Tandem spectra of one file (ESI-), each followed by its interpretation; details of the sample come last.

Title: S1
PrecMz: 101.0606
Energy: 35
53.334: I = 11, 59.014: I = 100 <C2H3O2- (C3H6 lost)>, 76.000: I = 12, 77.121: I = 13, 78.251: I = 13, 83.228: I = 12
101.060: I = 16 <C5H9O2- (precursor)>
$$$$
C5H9O2-; most likely C5H10O2 as [M-H]-. No structure assigned. RT = 1247 s

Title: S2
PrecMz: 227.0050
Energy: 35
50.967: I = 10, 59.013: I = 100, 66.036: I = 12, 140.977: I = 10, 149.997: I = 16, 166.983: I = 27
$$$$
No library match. Candidate ion formulas, none certain: C6H11O5S2- 0.10. The spectrum may be mixed. RT = 1251 s

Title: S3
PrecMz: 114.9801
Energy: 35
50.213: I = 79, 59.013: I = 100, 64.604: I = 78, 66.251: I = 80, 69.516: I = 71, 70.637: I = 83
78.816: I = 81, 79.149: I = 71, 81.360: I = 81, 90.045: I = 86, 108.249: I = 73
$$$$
Ion formula probably CH4ClO4-. This ion alone may not settle the call. Some main peaks are unassigned, so the spectrum may be mixed. The spectrum may be mixed. RT = 1248 s

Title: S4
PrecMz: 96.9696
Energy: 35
60.601: I = 8, 60.993: I = 100 <CHO3- (HCl lost)>, 72.674: I = 7, 76.543: I = 6, 77.123: I = 6
$$$$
Ion formula probably CH2ClO3-. This scan alone may not settle the call. RT = 1250 s.
Ranked candidates: Carbonic acid, O=C(O)O as [M+Cl]- (0.20) | chloromethanetriol, OC(O)(O)Cl as [M-H]- (0.09) | none of these (0.71)

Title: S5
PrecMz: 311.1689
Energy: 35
110.906: I = 6, 121.018: I = 7, 168.096: I = 6, 171.967: I = 8, 183.012: I = 39 <C8H7O3S->, 184.019: I = 7 <C8H8O3S-•>
189.234: I = 6, 214.963: I = 8, 311.168: I = 100 <C17H27O3S- (precursor)>
$$$$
Ion formula probably C17H27O3S-. RT = 1253 s.
Ranked candidates for C17H28O3S [M-H]-: 4-undecylbenzenesulfonic acid, CCCCCCCCCCCc1ccc(S(=O)(=O)O)cc1 (0.10) | 4-undecan-3-ylbenzenesulfonic acid, CCCCCCCCC(CC)c1ccc(S(=O)(=O)O)cc1 (0.05) | 4-undecan-2-ylbenzenesulfonic acid, CCCCCCCCCC(C)c1ccc(S(=O)(=O)O)cc1 (0.04) | none of these (0.81)

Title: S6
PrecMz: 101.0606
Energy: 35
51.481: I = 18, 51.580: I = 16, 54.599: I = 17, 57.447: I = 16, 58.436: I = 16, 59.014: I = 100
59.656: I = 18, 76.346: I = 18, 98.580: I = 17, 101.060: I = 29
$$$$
The ion is C5H9O2-. This scan alone may not settle the call. Some main peaks are unassigned, so the spectrum may be mixed. RT = 1252 s

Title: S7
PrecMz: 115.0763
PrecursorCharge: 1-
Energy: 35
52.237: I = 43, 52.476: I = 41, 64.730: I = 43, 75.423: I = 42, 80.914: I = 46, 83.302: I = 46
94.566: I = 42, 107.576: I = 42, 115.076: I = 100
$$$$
The ion is C6H11O2-. This scan alone may not settle the call. Some main peaks are unassigned, so the spectrum may be mixed. RT = 1245 s

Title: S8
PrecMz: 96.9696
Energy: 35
52.972: I = 6, 53.460: I = 7, 56.397: I = 6, 60.993: I = 100 <CHO3- (HCl lost)>, 69.001: I = 8, 78.243: I = 6
$$$$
Ion formula probably CH2ClO3-. This scan alone may not settle the call. RT = 1245 s.
Ranked candidates: Carbonic acid, O=C(O)O as [M+Cl]- (0.20) | chloromethanetriol, OC(O)(O)Cl as [M-H]- (0.09) | none of these (0.71)

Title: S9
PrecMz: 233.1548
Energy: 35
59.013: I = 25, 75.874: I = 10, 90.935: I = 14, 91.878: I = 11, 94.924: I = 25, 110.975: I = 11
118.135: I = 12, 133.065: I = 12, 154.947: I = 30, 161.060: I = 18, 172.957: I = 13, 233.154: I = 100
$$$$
Ion formula probably C15H21O2-. RT = 1253 s

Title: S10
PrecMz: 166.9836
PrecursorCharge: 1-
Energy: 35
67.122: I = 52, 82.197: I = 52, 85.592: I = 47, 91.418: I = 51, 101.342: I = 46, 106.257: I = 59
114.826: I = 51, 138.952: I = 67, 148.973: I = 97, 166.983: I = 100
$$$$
Reads as inorganic or metal-containing ion. This scan alone may not settle the call. RT = 1246 s

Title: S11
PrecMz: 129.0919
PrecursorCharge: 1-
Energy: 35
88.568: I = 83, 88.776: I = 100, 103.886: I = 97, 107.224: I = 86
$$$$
Ion formula probably C7H13O2-. This scan alone may not settle the call. Some main peaks are unassigned, so the spectrum may be mixed. RT = 1251 s

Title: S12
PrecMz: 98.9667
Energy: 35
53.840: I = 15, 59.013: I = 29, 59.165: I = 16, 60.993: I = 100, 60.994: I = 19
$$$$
Ion formula probably CH2ClO3-. The selected precursor is its M+2 isotope peak. RT = 1247 s

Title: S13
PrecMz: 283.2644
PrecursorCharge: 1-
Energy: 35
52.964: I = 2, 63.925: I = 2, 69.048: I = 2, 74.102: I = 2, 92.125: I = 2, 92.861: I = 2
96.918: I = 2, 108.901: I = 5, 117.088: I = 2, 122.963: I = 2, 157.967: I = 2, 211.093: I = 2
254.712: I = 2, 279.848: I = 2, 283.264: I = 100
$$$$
Ion formula probably C18H35O2-. RT = 1245 s

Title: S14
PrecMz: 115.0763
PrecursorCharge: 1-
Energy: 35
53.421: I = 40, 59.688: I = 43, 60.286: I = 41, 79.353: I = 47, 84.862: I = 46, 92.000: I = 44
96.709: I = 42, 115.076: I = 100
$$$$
Ion formula probably C6H11O2-. This scan alone may not settle the call. Some main peaks are unassigned, so the spectrum may be mixed. RT = 1251 s

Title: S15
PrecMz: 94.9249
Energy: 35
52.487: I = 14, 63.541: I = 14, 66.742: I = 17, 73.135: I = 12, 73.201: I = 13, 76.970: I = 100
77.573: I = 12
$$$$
Reads as inorganic or metal-containing ion. This scan alone may not settle the call. RT = 1246 s

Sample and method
Organism: Vibrio cholerae
Instrument: Thermo Fusion Orbitrap
Method: hilic neg
Strain: N16961 background
Material: bacterial cells
Sample: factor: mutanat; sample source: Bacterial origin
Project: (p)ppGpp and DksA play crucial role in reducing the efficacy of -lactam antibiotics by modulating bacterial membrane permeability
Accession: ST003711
